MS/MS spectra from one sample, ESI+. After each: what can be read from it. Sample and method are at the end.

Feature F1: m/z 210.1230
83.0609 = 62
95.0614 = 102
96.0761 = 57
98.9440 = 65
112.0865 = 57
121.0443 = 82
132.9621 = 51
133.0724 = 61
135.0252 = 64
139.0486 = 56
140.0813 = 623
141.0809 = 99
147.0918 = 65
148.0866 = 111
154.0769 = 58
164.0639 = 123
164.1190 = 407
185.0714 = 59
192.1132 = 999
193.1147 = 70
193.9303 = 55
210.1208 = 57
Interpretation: Tentative composition C10H16N3O2+. tR 0.8 min.
Fragment ions: m/z 210.1208 C10H16N3O2+ (precursor); m/z 192.1132 C10H14N3O+ (loss of H2O); m/z 148.0866 C8H10N3+ (loss of C2H6O2); m/z 147.0918 C9H11N2+ (loss of CH5NO2); m/z 140.0813 C6H10N3O+ (loss of C4H6O); m/z 112.0865 C5H10N3+ (loss of C5H6O2); m/z 83.0609 C4H7N2+

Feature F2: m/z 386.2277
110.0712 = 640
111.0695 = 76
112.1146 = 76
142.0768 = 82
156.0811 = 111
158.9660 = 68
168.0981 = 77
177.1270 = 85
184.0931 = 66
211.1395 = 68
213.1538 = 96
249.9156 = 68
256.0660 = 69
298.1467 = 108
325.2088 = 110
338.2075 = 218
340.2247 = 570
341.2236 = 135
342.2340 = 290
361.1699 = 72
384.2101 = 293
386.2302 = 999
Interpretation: Small ions: 110.0712 C5H8N3+. tR 1.6 min.

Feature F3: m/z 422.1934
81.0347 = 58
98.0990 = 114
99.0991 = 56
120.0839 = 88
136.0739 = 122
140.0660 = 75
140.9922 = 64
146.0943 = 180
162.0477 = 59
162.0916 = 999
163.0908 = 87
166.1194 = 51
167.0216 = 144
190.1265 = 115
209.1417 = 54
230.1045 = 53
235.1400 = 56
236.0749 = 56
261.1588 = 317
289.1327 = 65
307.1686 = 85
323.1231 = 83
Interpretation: Tentative composition C23H29NNaO5+. tR 1.7 min.
Fragment ions: m/z 307.1686 C21H23O2+; m/z 167.0216 C7H5NO4+•; m/z 166.1194 C8H17NNaO+; m/z 162.0916 C10H12NO+; m/z 146.0943 C8H13NNa+; m/z 136.0739 C6H11NNaO+

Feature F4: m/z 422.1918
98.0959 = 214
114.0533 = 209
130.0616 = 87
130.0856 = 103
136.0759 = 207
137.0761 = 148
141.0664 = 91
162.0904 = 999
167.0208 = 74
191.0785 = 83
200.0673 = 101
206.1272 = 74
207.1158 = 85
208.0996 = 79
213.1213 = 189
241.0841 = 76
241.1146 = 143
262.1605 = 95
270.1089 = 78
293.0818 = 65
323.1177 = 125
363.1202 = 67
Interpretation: Small ions: 136.0759 C8H10NO+, 130.0856 C6H12NO2+, 98.0959 C6H12N+. tR 2.4 min.

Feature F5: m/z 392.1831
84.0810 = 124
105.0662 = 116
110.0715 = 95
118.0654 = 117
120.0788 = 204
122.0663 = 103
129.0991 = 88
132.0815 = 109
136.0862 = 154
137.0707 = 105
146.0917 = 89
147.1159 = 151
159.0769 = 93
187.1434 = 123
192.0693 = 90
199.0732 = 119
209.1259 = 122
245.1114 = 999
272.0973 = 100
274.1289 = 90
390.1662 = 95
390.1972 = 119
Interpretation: Small ions: 146.0917 C5H12N3O2+, 137.0707 C7H9N2O+, 136.0862 C7H10N3+, 118.0654 C8H8N+, 110.0715 C5H8N3+, 84.0810 C5H10N+. tR 2.6 min.

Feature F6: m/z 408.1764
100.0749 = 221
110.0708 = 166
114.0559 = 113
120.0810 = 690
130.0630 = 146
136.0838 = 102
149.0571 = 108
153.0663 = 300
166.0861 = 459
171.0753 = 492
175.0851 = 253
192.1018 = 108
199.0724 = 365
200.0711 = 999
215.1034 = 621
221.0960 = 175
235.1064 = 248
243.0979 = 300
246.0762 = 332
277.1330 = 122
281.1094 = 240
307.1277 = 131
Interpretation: Small ions: 166.0861 C9H12NO2+, 120.0810 C8H10N+, 110.0708 C5H8N3+. tR 2.6 min.

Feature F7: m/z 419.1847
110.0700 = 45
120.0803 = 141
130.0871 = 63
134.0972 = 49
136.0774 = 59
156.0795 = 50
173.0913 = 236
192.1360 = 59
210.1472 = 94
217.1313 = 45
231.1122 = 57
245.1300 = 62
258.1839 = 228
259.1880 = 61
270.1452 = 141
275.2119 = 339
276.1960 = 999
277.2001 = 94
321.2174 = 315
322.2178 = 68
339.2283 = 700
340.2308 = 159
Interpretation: Losses from the precursor: SO3 to 339.2283. Small ions: 173.0913 C7H13N2O3+, 120.0803 C8H10N+. tR 2.7 min.

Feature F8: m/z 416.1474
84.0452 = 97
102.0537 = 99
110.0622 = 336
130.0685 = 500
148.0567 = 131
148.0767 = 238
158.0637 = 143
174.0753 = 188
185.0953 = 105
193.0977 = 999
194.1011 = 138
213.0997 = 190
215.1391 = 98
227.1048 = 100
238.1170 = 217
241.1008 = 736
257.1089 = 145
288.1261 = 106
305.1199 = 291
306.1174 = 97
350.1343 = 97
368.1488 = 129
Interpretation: No confident match or formula. tR 2.8 min.

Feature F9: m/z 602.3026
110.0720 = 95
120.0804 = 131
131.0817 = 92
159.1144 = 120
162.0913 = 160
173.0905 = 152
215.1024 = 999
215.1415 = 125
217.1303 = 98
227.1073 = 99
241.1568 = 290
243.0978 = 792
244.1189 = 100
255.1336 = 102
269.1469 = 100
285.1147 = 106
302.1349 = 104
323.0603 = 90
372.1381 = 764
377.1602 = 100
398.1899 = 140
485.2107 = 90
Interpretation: Small ions: 131.0817 C5H11N2O2+, 120.0804 C8H10N+. tR 2.9 min.

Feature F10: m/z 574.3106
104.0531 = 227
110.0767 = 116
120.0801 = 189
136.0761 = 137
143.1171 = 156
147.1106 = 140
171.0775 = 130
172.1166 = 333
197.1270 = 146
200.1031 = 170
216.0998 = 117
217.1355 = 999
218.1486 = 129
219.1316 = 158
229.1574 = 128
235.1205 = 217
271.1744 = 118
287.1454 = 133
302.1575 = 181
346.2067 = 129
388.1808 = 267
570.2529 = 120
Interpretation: Small ions: 143.1171 C7H15N2O+, 120.0801 C8H10N+. tR 3.0 min.

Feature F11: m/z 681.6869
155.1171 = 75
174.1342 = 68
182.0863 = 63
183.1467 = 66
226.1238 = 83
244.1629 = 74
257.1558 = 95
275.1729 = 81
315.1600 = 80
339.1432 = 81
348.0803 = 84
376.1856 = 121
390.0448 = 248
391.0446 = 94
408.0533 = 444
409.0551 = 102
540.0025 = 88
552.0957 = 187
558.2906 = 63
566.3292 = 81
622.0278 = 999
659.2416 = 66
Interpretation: Small ions: 174.1342 C6H16N5O+, 155.1171 C8H15N2O+. tR 3.2 min.

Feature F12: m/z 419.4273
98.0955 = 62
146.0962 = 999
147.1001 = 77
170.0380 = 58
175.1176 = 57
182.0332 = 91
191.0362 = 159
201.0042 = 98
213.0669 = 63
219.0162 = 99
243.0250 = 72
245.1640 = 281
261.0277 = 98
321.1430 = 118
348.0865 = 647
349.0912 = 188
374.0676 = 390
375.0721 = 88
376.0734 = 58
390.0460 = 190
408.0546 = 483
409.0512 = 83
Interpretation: Small ions: 146.0962 C10H12N+. tR 3.2 min.

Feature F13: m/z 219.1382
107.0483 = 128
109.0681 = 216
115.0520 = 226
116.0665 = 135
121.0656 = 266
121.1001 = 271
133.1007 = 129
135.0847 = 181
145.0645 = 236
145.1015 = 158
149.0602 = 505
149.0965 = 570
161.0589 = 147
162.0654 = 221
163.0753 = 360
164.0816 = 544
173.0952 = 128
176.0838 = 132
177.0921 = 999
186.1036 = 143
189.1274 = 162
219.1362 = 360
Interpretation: Tentative composition C14H19O2+. tR 3.5 min.

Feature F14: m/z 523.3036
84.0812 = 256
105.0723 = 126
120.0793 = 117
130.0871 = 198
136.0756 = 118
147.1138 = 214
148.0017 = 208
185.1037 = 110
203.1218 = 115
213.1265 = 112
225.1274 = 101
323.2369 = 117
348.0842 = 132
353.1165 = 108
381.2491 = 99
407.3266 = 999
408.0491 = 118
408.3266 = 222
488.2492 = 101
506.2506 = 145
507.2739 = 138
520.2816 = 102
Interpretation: Small ions: 136.0756 C8H10NO+. tR 3.7 min.

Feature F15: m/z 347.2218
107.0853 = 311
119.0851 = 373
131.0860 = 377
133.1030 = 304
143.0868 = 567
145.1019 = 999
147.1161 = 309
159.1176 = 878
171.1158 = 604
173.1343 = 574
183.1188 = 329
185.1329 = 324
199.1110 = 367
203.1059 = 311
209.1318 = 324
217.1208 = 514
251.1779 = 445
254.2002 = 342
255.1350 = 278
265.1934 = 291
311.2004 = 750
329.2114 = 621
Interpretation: Composition C21H31O4+; not identified further. tR 3.7 min.

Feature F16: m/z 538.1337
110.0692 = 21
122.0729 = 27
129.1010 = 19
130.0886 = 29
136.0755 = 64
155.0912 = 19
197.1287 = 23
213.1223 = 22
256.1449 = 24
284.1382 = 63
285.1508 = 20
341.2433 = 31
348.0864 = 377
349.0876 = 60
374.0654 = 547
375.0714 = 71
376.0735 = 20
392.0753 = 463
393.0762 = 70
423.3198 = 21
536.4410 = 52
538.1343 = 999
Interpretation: Losses from the precursor: C6H10O4 to 392.0753. Small ions: 136.0755 C8H10NO+. tR 3.8 min.

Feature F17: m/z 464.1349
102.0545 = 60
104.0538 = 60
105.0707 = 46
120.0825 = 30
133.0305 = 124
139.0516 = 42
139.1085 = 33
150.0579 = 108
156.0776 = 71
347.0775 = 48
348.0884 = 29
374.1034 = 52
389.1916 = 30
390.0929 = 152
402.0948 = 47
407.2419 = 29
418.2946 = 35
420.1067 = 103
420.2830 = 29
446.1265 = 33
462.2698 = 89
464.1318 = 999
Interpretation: Small ions: 102.0545 C4H8NO2+. tR 3.8 min.

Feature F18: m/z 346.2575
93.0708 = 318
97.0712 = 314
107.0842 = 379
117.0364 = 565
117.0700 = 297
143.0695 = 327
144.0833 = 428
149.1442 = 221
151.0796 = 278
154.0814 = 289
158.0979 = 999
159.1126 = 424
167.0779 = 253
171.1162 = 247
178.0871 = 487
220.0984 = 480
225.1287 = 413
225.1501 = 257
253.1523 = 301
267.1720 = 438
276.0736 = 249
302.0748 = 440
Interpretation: Tentative composition C18H36NO5+. This scan alone may not settle the call. Much of the strong signal is not assigned to this ion. tR 4.1 min.

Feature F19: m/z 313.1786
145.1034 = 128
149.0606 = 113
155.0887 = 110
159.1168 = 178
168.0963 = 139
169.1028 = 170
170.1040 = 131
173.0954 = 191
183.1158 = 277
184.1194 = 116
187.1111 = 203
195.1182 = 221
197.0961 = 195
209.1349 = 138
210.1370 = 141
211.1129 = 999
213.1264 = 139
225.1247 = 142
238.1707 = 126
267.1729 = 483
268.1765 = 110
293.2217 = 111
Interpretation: Tentative composition C20H25O3+. tR 4.1 min.

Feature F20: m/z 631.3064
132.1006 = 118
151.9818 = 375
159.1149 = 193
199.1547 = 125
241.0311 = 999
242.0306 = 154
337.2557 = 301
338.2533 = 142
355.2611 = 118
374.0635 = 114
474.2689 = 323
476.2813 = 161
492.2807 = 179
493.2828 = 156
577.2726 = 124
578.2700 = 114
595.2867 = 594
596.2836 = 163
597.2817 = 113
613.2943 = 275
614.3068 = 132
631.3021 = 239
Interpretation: Losses from the precursor: H2O to 613.2943. tR 4.1 min.

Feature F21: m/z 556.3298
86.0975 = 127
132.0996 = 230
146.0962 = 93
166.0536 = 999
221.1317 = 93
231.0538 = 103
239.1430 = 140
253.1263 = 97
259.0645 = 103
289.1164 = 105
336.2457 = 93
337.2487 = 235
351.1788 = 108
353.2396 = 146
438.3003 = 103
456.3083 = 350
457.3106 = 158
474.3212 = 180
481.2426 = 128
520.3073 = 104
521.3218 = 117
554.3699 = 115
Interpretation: Tentative composition C29H50NO7S+. Class: Steroids and steroid derivatives. tR 4.3 min.
Fragment ions: m/z 520.3073 C29H46NO5S+ (loss of 2 H2O); m/z 474.3212 C28H44NO5+ (loss of CH6O2S); m/z 456.3083 C25H44O7+•; m/z 438.3003 C28H40NO3+; m/z 351.1788 C19H27O6+; m/z 239.1430 C17H19O+; m/z 231.0538 C6H15O7S+; m/z 221.1317 C17H17+; m/z 166.0536 C5H12NO3S+; m/z 146.0962 C10H12N+

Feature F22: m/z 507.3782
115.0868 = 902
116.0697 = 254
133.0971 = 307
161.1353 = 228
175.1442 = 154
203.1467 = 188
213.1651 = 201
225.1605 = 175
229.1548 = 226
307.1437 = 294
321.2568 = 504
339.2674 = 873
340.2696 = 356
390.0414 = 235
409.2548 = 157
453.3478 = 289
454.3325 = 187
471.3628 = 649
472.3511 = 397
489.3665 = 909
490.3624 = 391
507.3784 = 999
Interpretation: Losses from the precursor: H2O to 489.3665. Tentative formulas, best first: C29H51N2O5+ (score 0.91, explains 29%). Top candidate: [M+H]+ of C29H50N2O5. Assuming C29H51N2O5+: fragment formulas: 489.3665 C29H49N2O4+, 453.3478 C29H45N2O2+, 229.1548 C11H21N2O3+, 175.1442 C8H19N2O2+, 133.0971 C5H13N2O2+, 116.0697 C5H10NO2+, 115.0868 C5H11N2O+. tR 4.3 min.

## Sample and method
Organism: Mus musculus
Instrument: impact
Health: healthy
Method: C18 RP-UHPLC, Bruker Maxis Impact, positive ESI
Material: caecum tissue
Extract: methanol-water (1:1)
Data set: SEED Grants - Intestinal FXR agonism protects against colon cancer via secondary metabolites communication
Keywords: SEED Grants, Mouse, GNPS, Metabolomics
MassIVE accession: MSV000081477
